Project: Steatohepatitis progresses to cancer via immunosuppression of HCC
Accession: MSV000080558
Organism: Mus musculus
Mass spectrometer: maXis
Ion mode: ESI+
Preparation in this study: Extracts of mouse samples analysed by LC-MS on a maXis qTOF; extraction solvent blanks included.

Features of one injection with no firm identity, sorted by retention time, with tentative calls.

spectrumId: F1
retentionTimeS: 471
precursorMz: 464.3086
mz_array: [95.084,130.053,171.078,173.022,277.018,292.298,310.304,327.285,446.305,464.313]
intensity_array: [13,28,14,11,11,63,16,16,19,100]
A weak lead: LPE O-18:2, C23H46NO6P, [M+H]+. A better scan would help confirm this. Estimated probability 0.53.
Assigned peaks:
- 464.313 precursor
- 446.305 C23H45NO5P+
- 292.298 C20H38N+
- 171.078 C5H16O4P+
- 95.084 C7H11+

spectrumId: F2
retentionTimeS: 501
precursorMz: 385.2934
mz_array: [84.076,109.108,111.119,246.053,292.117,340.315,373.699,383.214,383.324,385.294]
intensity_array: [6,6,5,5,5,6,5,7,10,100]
Best ion formula, uncertain: C20H42NaO5+. This ion alone may not settle the call.

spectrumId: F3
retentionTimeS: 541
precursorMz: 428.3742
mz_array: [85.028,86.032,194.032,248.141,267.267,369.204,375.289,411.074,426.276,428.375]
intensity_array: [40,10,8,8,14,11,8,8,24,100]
Best ion formula, uncertain: C25H50NO4+.

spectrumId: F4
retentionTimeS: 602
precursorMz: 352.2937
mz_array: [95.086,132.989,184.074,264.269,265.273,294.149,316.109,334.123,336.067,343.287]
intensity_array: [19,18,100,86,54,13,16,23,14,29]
Fragments with one fitting formula: 95.086 C7H11+.

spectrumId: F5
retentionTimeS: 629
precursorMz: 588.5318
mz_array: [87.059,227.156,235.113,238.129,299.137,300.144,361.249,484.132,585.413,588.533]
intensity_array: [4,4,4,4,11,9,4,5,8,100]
Best ion formula, uncertain: C36H71NNaO3+. This ion alone may not settle the call.

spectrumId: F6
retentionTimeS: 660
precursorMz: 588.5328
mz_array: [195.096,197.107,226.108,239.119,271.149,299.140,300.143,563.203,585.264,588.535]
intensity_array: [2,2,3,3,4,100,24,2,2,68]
Best ion formula, uncertain: C36H71NNaO3+. This ion alone may not settle the call.

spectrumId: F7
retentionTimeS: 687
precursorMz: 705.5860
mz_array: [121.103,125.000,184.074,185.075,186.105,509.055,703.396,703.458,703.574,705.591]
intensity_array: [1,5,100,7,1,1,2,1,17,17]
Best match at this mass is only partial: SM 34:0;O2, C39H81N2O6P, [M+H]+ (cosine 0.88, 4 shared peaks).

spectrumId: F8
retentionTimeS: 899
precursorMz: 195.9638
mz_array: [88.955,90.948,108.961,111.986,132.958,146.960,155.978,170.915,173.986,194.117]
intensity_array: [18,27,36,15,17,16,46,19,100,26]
Likely inorganic or metal-containing ion. A better scan would help confirm this. Estimated probability 0.78.
